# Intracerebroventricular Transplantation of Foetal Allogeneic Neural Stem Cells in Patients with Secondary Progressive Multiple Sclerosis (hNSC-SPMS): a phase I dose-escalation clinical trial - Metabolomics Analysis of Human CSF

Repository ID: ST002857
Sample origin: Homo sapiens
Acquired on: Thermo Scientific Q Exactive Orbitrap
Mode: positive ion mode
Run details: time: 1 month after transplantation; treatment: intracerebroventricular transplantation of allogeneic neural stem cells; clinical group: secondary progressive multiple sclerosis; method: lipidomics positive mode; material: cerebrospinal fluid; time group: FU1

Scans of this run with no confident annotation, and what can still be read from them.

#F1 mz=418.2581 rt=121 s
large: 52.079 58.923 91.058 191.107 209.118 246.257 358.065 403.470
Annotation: Ion formula probably C24H36NO5+. Much of the strong signal is not assigned to this ion. The spectrum may be mixed.

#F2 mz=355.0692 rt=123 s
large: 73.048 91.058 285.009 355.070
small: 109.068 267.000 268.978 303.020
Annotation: Reads as siloxane background ion. Estimated probability 0.95.

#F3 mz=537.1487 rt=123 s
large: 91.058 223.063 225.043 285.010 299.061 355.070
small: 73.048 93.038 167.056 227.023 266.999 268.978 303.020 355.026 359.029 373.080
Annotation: Reads as siloxane background ion. Estimated probability 0.95.

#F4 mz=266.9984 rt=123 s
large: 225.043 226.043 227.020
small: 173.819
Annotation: Reads as siloxane background ion. Estimated probability 0.95.

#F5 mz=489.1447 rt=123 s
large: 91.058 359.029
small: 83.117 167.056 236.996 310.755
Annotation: Reads as siloxane background ion. Estimated probability 0.95.

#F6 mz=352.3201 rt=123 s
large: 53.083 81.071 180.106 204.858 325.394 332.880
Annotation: Ion formula C22H42NO2+; adduct and structure open. This scan alone may not settle the call. Much of the strong signal is not assigned to this ion.

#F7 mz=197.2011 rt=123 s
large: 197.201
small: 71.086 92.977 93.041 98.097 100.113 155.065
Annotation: Ion formula probably C12H25N2+. Estimated probability 0.81.
Peak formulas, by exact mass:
  197.201 = C12H25N2+ (precursor)
  100.113 = C6H14N+ (loss of C6H11N)
  98.097 = C6H12N+ (loss of C6H13N)
  71.086 = C5H11+ (loss of C7H14N2)

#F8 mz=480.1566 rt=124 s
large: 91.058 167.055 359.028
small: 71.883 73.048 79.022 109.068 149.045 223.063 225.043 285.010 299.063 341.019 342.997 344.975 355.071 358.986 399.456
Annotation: Reads as siloxane background ion. Estimated probability 0.95.
